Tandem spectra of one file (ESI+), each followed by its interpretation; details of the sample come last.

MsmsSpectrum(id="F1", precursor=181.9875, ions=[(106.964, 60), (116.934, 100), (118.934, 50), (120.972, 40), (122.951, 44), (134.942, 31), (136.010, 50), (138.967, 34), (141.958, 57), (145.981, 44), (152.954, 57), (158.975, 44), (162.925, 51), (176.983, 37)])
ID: Likely inorganic or metal-containing ion. Confidence 0.65. Eluted at 428 s.

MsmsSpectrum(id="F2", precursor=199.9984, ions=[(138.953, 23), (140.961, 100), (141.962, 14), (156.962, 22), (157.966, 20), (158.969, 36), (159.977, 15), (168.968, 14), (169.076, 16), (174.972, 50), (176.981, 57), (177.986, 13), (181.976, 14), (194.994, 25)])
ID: Likely inorganic or metal-containing ion. Confidence 0.80. Eluted at 429 s.

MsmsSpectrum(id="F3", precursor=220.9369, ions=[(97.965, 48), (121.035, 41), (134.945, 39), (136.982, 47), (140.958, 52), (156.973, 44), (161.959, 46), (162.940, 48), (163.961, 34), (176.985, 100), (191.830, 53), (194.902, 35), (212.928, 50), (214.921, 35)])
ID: Likely inorganic or metal-containing ion. Confidence 0.65. Eluted at 442 s.

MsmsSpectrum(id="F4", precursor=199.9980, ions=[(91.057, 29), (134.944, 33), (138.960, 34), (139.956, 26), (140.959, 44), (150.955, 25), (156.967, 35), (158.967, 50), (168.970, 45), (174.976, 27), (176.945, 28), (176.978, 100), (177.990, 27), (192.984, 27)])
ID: Likely inorganic or metal-containing ion. Confidence 0.65. Eluted at 443 s.

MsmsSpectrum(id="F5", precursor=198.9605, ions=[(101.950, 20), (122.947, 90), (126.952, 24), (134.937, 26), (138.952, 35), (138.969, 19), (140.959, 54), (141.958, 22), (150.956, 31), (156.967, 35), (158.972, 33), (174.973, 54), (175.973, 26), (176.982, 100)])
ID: Likely inorganic or metal-containing ion. Confidence 0.65. Eluted at 448 s.

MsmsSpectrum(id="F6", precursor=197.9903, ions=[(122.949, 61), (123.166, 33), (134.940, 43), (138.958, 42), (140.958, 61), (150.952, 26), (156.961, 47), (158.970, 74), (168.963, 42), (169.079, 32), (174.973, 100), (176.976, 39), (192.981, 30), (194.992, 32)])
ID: Likely inorganic or metal-containing ion. Confidence 0.80. Eluted at 450 s.

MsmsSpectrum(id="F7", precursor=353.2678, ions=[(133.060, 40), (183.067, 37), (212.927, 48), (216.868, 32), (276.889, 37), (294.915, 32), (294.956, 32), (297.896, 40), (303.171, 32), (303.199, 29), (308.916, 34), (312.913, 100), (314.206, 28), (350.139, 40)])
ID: Tentative composition C19H38NaO4+. Another ion of the same compound would help confirm this. Much of the strong signal is not assigned to this ion. Eluted at 452 s.

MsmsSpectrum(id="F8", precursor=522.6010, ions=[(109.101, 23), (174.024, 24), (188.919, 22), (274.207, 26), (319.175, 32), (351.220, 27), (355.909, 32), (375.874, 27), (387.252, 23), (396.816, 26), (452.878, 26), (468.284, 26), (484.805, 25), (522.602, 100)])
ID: Tentative composition C36H76N+. Much of the strong signal is not assigned to this ion. Eluted at 456 s.

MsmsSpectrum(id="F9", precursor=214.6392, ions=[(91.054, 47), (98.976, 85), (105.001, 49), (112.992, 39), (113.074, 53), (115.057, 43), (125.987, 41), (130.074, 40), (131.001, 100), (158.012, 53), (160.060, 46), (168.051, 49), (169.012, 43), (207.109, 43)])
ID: Formula: undetermined. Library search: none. Eluted at 460 s.

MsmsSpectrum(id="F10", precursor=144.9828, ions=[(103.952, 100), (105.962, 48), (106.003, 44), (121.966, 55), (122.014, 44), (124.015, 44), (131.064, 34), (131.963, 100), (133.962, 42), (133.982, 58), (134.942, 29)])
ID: Tentative composition C2H7ClO3P+. Much of the strong signal is not assigned to this ion. Eluted at 463 s.

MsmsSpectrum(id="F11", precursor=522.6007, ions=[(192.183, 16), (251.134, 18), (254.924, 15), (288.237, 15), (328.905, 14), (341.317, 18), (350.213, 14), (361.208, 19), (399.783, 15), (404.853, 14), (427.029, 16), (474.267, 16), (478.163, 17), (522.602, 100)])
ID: Tentative composition C36H76N+. A better scan would help confirm this. Much of the strong signal is not assigned to this ion. Eluted at 465 s.

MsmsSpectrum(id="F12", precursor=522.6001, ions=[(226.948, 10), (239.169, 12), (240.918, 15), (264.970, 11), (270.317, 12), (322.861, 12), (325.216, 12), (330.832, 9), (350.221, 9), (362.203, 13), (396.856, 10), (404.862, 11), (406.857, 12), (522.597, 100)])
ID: Tentative composition C36H76N+. A better scan would help confirm this. Eluted at 469 s.

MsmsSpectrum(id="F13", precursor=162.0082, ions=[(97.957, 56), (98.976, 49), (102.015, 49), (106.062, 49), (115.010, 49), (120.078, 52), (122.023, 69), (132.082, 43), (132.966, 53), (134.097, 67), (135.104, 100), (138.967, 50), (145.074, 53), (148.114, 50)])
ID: Formula: undetermined. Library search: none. Eluted at 469 s.

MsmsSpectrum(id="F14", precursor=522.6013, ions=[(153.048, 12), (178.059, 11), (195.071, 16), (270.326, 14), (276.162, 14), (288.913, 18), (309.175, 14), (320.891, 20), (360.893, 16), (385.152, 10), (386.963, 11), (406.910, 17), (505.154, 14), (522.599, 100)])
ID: Tentative composition C36H76N+. Much of the strong signal is not assigned to this ion. Eluted at 474 s.

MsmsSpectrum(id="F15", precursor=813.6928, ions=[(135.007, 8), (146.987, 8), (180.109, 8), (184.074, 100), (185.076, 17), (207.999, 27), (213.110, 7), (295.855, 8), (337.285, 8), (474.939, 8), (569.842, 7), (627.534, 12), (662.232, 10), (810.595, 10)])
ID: Likely the lipid SM 42:2;O2 (C47H93N2O6P, [M+H]+). Confidence 0.74. Eluted at 479 s.
Assigned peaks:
  184.074 C5H15NO4P+

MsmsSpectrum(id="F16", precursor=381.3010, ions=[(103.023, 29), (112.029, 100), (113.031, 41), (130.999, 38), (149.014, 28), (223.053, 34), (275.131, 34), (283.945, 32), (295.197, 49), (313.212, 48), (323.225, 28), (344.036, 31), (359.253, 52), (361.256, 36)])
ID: The ion is C21H42NaO4+. Another ion of the same compound would help confirm this. Much of the strong signal is not assigned to this ion. Eluted at 495 s.

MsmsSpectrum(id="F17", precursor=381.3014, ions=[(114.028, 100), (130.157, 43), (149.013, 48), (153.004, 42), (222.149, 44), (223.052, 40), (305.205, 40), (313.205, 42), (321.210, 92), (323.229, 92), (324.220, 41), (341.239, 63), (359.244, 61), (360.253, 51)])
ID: Tentative composition C21H42NaO4+. Another ion of the same compound would help confirm this. Much of the strong signal is not assigned to this ion. Eluted at 498 s.

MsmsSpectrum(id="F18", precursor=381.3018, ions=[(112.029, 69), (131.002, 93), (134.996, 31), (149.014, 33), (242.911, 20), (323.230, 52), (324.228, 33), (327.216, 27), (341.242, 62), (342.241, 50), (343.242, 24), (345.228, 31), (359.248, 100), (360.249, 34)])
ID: The ion is C21H42NaO4+. Another ion of the same compound would help confirm this. Much of the strong signal is not assigned to this ion. Eluted at 502 s.

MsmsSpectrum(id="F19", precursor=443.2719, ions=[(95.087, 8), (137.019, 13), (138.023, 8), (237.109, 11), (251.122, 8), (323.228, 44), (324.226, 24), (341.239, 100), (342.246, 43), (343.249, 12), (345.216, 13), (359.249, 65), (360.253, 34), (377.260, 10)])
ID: Candidate ion formulas, none certain: C21H39N4O4S+, score 0.12. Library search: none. Eluted at 504 s.

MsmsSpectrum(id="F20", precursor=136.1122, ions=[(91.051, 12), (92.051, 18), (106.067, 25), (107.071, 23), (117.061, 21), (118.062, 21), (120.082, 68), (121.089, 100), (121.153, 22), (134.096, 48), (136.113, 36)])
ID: Formula: undetermined. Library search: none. Eluted at 510 s.

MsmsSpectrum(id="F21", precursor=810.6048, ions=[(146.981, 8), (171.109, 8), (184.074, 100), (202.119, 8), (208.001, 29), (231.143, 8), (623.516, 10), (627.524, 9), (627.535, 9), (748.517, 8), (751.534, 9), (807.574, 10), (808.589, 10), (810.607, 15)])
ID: Likely the lipid PC 38:4 (C46H84NO8P, [M+H]+). Confidence 0.74. Eluted at 511 s.
Assigned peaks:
  184.074 C5H15NO4P+
  208.001 C5H7NO6P+
  627.535 C41H71O4+
  751.534 C43H76O8P+
  810.607 precursor

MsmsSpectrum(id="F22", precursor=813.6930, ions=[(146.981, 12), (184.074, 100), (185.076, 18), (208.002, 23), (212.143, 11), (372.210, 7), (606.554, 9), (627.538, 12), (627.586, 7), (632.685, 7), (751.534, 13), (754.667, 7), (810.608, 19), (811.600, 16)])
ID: Tentative composition C47H94N2O6P+. Confidence 0.57. Eluted at 516 s.
Assigned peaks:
  184.074 C5H15NO4P+
  208.002 C5H7NO6P+
  212.143 C15H18N+
  627.586 C39H80O3P+

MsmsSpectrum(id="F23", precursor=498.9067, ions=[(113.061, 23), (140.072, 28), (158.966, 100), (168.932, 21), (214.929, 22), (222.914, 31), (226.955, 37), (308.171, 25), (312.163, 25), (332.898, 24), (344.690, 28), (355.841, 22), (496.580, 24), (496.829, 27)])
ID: Likely inorganic or metal-containing ion. Confidence 0.65. Eluted at 517 s.

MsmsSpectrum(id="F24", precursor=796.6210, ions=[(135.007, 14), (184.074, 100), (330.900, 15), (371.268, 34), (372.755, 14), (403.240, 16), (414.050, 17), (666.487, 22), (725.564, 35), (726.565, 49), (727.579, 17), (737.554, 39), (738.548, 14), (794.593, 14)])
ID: Tentative composition C44H88NNaO7P+. Another ion of the same compound would help confirm this. Eluted at 532 s.

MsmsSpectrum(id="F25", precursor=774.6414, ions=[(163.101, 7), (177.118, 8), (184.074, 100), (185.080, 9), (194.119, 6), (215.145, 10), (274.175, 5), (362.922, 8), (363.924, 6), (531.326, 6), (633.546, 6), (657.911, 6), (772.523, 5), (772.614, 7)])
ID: C44H89NO7P+; most likely C44H88NO7P as [M+H]+. No structure assigned. Likely class: Glycerophospholipids. Confidence 0.77. Eluted at 535 s.
Assigned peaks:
  184.074 C5H15NO4P+
  194.119 C11H16NO2+

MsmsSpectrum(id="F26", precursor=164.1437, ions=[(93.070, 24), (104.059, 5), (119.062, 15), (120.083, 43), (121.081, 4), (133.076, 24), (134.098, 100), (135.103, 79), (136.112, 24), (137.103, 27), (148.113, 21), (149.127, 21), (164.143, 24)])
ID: The ion is C11H18N+. A better scan would help confirm this. Eluted at 537 s.

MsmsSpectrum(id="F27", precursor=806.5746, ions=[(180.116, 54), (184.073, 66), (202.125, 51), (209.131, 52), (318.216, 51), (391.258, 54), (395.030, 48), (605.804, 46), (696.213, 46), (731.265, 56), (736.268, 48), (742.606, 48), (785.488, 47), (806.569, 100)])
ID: Tentative composition C46H81NO8P+. Eluted at 539 s.

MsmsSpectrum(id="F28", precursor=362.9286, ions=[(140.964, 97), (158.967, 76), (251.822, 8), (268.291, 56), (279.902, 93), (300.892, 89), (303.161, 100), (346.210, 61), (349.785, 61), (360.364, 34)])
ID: Likely inorganic or metal-containing ion. Confidence 0.65. Eluted at 542 s.

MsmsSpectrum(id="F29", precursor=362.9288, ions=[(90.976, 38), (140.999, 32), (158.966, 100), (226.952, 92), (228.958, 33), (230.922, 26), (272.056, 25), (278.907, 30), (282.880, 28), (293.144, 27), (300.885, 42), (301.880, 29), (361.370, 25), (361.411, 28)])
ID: Likely inorganic or metal-containing ion. Confidence 0.65. Eluted at 543 s.

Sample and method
Species: Homo sapiens
MS platform: maXis
Preparation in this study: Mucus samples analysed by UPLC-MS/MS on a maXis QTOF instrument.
Material: sinus mucus
Data set: CF sinusitis samples
Accession: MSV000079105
